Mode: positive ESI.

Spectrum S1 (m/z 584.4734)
intense (> 50 %): 89.0596 [C4H9O2+] | moderate (15–50 %): 133.0860 [C6H13O3+] | faint (≤ 15 %): 83.0858 [C6H11+], 85.1011 [C6H13+], 89.0335, 111.1168 [C8H15+], 177.1122 [C8H17O4+], 249.0936, 285.2776 [C18H37O2+], 308.1953, 346.7211, 545.6075
Result: [M+NH4]+ of C30H62O9; a weak lead is CCCCCCCCCCCCCCOCCOCCOCCOCCOCCOCCOCCOCCO or something close to it. It comes off at 11.3 min.
Structure candidates for C30H62O9 [M+NH4]+, most likely first: CCCCCCCCCCCCCCOCCOCCOCCOCCOCCOCCOCCOCCO, p=0.57; none of these, p=0.43

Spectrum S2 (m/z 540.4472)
intense (> 50 %): 89.0597, 133.0858 | moderate (15–50 %): 85.1013 [C6H13+], 177.1124, 523.4210 [C28H59O8+] | faint (≤ 15 %): 97.1012 [C7H13+], 117.0909 [C6H13O2+], 285.2786 [C18H37O2+], 327.2012 [C14H31O8+], 329.3042
Result: [M+NH4]+ of C28H58O8; a weak lead is CCCCCCCCCCCCCCOCCOCCOCCOCCOCCOCCOCCO or something close to it. It comes off at 11.3 min.
Structure candidates for C28H58O8 [M+NH4]+, most likely first: CCCCCCCCCCCCCCOCCOCCOCCOCCOCCOCCOCCO, p=0.52; none of these, p=0.48

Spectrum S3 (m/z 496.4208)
intense (> 50 %): 89.0598, 133.0859 | moderate (15–50 %): 85.1013 [C6H13+], 177.1122, 479.3941 [C26H55O7+] | faint (≤ 15 %): 91.0574, 97.1011 [C7H13+], 237.0788, 239.0758, 264.2685 [C18H34N+], 283.1753 [C12H27O7+], 285.2785, 361.0268
Result: [M+NH4]+ of C26H54O7; a weak lead is 3,6,9,12,15,18-Hexaoxadotriacontan-1-ol, CCCCCCCCCCCCCCOCCOCCOCCOCCOCCOCCO or something close to it. It comes off at 11.3 min.
Structure candidates for C26H54O7 [M+NH4]+, most likely first: 3,6,9,12,15,18-Hexaoxadotriacontan-1-ol, CCCCCCCCCCCCCCOCCOCCOCCOCCOCCOCCO, p=0.59; none of these, p=0.41

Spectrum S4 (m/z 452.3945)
intense (> 50 %): 89.0597, 133.0859 | moderate (15–50 %): 85.1012 [C6H13+], 239.1488 [C10H23O6+], 435.3679 [C24H51O6+] | faint (≤ 15 %): 97.1012 [C7H13+], 151.0965 [C6H15O4+], 177.1122, 285.2786
Result: [M+NH4]+ of C24H50O6; probably CCCCCCCCCCCCCCOCCOCCOCCOCCOCCO or a near isomer. It comes off at 11.3 min.
Structure candidates for C24H50O6 [M+NH4]+, most likely first: CCCCCCCCCCCCCCOCCOCCOCCOCCOCCO, p=0.73; none of these, p=0.27

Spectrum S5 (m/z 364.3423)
intense (> 50 %): 89.0597, 151.0965 [C6H15O4+] | moderate (15–50 %): 85.1013 [C6H13+], 133.0859, 347.3156 [C20H43O4+] | faint (≤ 15 %): 107.0703 [C4H11O3+]
Result: [M+NH4]+ of C20H42O4; a weak lead is 2-[2-(2-tetradecoxyethoxy)ethoxy]ethanol, CCCCCCCCCCCCCCOCCOCCOCCO or something close to it. Class: Organooxygen compounds. It comes off at 11.3 min.
Structure candidates for C20H42O4 [M+NH4]+, most likely first: 2-[2-(2-tetradecoxyethoxy)ethoxy]ethanol, CCCCCCCCCCCCCCOCCOCCOCCO, p=0.61; none of these, p=0.39

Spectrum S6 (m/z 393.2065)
intense (> 50 %): 116.0528 [C5H10NS+], 172.1155 [C9H18NS+] | moderate (15–50 %): 204.0878 [C9H18NS2+]
Result: Ion C18H37N2OS3+, likely [M+H]+ of C18H36N2OS3; structure open. It comes off at 11.4 min.
Structure candidates for C18H36N2OS3 [M+H]+, most likely first: CCCCN(CCCC)C(=O)SSC(=S)N(CCCC)CCCC (in silico), p=0.10; CCCCN(CCCC)C(=S)S(=O)C(=S)N(CCCC)CCCC (in silico), p=0.05; none of these, p=0.85

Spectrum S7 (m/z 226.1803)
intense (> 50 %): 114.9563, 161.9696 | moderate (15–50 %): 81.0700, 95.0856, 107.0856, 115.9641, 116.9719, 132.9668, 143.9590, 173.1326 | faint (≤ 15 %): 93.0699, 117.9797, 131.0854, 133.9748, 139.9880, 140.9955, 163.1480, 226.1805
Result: Ion formula probably C13H24NO2+. This scan alone may not settle the call. Much of the strong signal is not assigned to this ion. It comes off at 11.4 min.

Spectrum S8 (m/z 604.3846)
intense (> 50 %): 177.1274 [C12H17O+ (*Cc1cc(C)c(O)c(C(C)(C)C)c1)], 207.1016 [C12H15O3+], 263.1640 [C16H23O3+ (*CCOC(=O)CCc1cc(C)c(O)c(C(C)(C)C)c1)] | moderate (15–50 %): 87.0442 [C4H7O2+], 121.0648 [C8H9O+] | faint (≤ 15 %): 111.0439 [C6H7O2+], 163.0754 [C10H11O2+], 219.1378 [C14H19O2+ (*C(=O)CCc1cc(C)c(O)c(C(C)(C)C)c1)], 427.3062 [C24H43O6+]
Result: Likely Cc1cc(CCC(=O)OCCOCCOCCOC(=O)CCc2cc(C)c(O)c(C(C)(C)C)c2)cc(C(C)(C)C)c1O (C34H50O8, [M+NH4]+). Class: Benzene and substituted derivatives. It comes off at 11.4 min.
Structure candidates for C34H50O8 [M+NH4]+, most likely first: Cc1cc(CCC(=O)OCCOCCOCCOC(=O)CCc2cc(C)c(O)c(C(C)(C)C)c2)cc(C(C)(C)C)c1O, p=0.84; none of these, p=0.16

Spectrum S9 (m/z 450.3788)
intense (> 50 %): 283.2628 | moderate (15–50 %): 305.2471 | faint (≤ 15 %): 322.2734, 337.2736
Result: Composition C24H52NO6+; not identified further. Much of the strong signal is not assigned to this ion. It comes off at 11.4 min.

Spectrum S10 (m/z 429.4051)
intense (> 50 %): 338.3415 [C22H44NO+] | moderate (15–50 %): 321.3149 [C22H41O+] | faint (≤ 15 %): 81.0700 [C6H9+], 83.0856 [C6H11+], 95.0854 [C7H11+], 97.1011 [C7H13+], 109.1012 [C8H13+], 114.0913 [C6H12NO+], 121.1009 [C9H13+], 135.1166 [C10H15+], 303.3056 [C22H39+]
Result: Composition C25H53N2O3+; not identified further. This scan alone may not settle the call. It comes off at 11.5 min.

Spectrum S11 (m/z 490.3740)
intense (> 50 %): 313.2733 [C19H37O3+] | moderate (15–50 %): 111.0440 [C6H7O2+], 455.3365 [C26H47O6+] | faint (≤ 15 %): 85.1013 [C6H13+], 95.0855 [C7H11+], 109.1011 [C8H13+], 115.0753 [C6H11O2+], 129.0546 [C6H9O3+], 143.0702 [C7H11O3+], 217.1074 [C10H17O5+]
Result: [M+NH4]+ of C26H48O7; a weak lead is CCCCCCCCCCCC(=O)OC(CO)COC(=O)CCCCCCCC(=O)OCC or something close to it. Class: Glycerolipids. It comes off at 11.5 min.

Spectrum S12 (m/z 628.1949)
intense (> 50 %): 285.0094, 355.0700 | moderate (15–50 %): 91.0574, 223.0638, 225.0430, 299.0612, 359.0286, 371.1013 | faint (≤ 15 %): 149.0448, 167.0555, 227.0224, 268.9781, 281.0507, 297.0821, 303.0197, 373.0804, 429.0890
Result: Reads as siloxane background ion. It comes off at 11.5 min.

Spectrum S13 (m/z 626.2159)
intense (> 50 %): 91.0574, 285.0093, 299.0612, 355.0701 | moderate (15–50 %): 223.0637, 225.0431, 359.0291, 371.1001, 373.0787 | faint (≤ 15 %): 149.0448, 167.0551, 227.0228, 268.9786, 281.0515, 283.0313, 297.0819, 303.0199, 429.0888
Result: Reads as siloxane background ion. It comes off at 11.6 min.

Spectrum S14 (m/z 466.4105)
intense (> 50 %): 89.0597, 133.0859 | moderate (15–50 %): 85.1013 [C6H13+], 239.1490 [C10H23O6+], 449.3835 [C25H53O6+] | faint (≤ 15 %): 97.1013 [C7H13+], 107.0700 [C4H11O3+], 151.0966 [C6H15O4+], 177.1119
Result: [M+NH4]+ of C25H52O6; a weak lead is CCCCCCCCCCCCCCCOCCOCCOCCOCCOCCO or something close to it. It comes off at 11.6 min.
Structure candidates for C25H52O6 [M+NH4]+, most likely first: CCCCCCCCCCCCCCCOCCOCCOCCOCCOCCO, p=0.54; none of these, p=0.46

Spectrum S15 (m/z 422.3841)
intense (> 50 %): 89.0598 | moderate (15–50 %): 85.1013 [C6H13+], 133.0859, 195.1227 [C8H19O5+], 405.3578 [C23H49O5+] | faint (≤ 15 %): 97.1012 [C7H13+], 107.0705 [C4H11O3+], 151.0966 [C6H15O4+], 177.1122
Result: [M+NH4]+ of C23H48O5; a weak lead is 2-[2-[2-(2-pentadecoxyethoxy)ethoxy]ethoxy]ethanol, CCCCCCCCCCCCCCCOCCOCCOCCOCCO or something close to it. Class: Organooxygen compounds. It comes off at 11.6 min.
Structure candidates for C23H48O5 [M+NH4]+, most likely first: 2-[2-[2-(2-pentadecoxyethoxy)ethoxy]ethoxy]ethanol, CCCCCCCCCCCCCCCOCCOCCOCCOCCO, p=0.52; none of these, p=0.48

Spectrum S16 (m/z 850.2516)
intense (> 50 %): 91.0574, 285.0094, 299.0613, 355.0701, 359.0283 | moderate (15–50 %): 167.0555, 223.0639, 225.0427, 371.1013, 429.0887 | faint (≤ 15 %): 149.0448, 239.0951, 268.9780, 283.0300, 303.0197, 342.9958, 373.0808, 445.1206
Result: Reads as siloxane background ion. It comes off at 11.6 min.

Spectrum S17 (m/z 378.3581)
intense (> 50 %): 89.0597, 151.0966 [C6H15O4+] | moderate (15–50 %): 85.1013 [C6H13+], 133.0858, 361.3313 [C21H45O4+] | faint (≤ 15 %): 107.0703 [C4H11O3+]
Result: [M+NH4]+ of C21H44O4; a weak lead is 2-[2-(2-pentadecoxyethoxy)ethoxy]ethanol, CCCCCCCCCCCCCCCOCCOCCOCCO or something close to it. It comes off at 11.6 min.
Structure candidates for C21H44O4 [M+NH4]+, most likely first: 2-[2-(2-pentadecoxyethoxy)ethoxy]ethanol, CCCCCCCCCCCCCCCOCCOCCOCCO, p=0.66; none of these, p=0.34

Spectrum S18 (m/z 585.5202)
intense (> 50 %): 76.0396 [C2H6NO2+], 298.2374 [C17H32NO3+] | moderate (15–50 %): 90.0550 [C3H8NO2+], 316.2493 [C17H34NO4+] | faint (≤ 15 %): 81.0700 [C6H9+], 83.0855 [C6H11+], 95.0855 [C7H11+], 107.0858 [C8H11+], 109.1013 [C8H13+], 121.1014 [C9H13+], 123.1172 [C9H15+], 135.1166 [C10H15+], 149.1328 [C11H17+], 205.1956 [C15H25+], 223.2065 [C15H27O+], 270.2417 [C16H32NO2+], 326.2695 [C19H36NO3+], 327.2732
Result: Ion formula probably C34H69N2O5+. Another ion of the same compound would help confirm this. It comes off at 11.7 min.

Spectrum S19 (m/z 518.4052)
intense (> 50 %): 313.2733 [C19H37O3+], 483.3678 [C28H51O6+] | moderate (15–50 %): 83.0856 [C6H11+], 95.0856 [C7H11+], 111.0806 [C7H11O+], 157.0856 [C8H13O3+], 189.1124 [C9H17O4+], 245.1383 [C12H21O5+] | faint (≤ 15 %): 81.0699 [C6H9+], 85.1014 [C6H13+], 109.1013 [C8H13+], 139.0752 [C8H11O2+], 175.0962 [C8H15O4+], 213.1123 [C11H17O4+]
Result: Ion formula probably C28H56NO7+. It comes off at 11.8 min.

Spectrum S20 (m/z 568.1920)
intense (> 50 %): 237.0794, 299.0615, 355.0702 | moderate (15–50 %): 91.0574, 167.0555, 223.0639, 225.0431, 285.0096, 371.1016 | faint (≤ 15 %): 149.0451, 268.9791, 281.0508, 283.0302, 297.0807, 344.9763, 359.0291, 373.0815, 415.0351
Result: Reads as siloxane background ion. It comes off at 11.8 min.

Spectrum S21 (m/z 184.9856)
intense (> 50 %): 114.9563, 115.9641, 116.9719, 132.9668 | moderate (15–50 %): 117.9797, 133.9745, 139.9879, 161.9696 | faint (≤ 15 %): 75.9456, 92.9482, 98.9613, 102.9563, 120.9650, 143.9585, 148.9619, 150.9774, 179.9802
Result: Reads as inorganic or metal-containing ion. It comes off at 11.8 min.

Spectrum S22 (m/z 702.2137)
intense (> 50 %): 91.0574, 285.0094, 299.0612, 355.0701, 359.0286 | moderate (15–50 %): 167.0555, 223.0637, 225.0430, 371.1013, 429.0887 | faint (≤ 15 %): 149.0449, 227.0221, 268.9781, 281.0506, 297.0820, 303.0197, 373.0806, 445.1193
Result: Reads as siloxane background ion. It comes off at 12.0 min.

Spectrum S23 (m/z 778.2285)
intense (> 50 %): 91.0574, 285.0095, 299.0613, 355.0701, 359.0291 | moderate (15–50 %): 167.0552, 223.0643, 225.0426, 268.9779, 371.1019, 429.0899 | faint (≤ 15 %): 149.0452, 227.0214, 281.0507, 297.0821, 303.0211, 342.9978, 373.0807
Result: Reads as siloxane background ion. It comes off at 12.0 min.

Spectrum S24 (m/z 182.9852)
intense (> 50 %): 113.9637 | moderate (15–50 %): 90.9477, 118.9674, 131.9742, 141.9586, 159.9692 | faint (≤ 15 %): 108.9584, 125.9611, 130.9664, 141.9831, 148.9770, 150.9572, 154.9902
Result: Likely iron adduct ion: FeC5H7N2O2+. It comes off at 12.0 min.

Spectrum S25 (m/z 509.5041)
intense (> 50 %): 254.2477 [C16H32NO+], 282.2789 [C18H36NO+] | moderate (15–50 %): 226.2169 [C14H28NO+], 253.2636 [C16H33N2+], 271.2742 [C16H35N2O+], 281.2948 [C18H37N2+], 299.3056 [C18H39N2O+], 310.3100 [C20H40NO+] | faint (≤ 15 %): 309.3261 [C20H41N2+], 327.3376 [C20H43N2O+], 509.5027 [C32H65N2O2+ (precursor)]
Result: [M+H]+ of C32H64N2O2; probably N-[2-(tetradecanoylamino)ethyl]hexadecanamide, CCCCCCCCCCCCCCCC(=O)NCCNC(=O)CCCCCCCCCCCCC or a near isomer. It comes off at 12.0 min.
Structure candidates for C32H64N2O2 [M+H]+, most likely first: N-[2-(tetradecanoylamino)ethyl]hexadecanamide, CCCCCCCCCCCCCCCC(=O)NCCNC(=O)CCCCCCCCCCCCC, p=0.78; none of these, p=0.22

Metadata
Source given for the study: environmental samples
Mass spectrometer: Q Exactive
Study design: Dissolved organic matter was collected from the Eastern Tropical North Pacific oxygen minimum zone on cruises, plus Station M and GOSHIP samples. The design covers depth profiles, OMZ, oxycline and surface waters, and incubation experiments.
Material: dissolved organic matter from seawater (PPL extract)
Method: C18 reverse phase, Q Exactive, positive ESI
Extract: solid phase extraction (PPL), methanol
Project: Lab ETNP 2017 and 2018
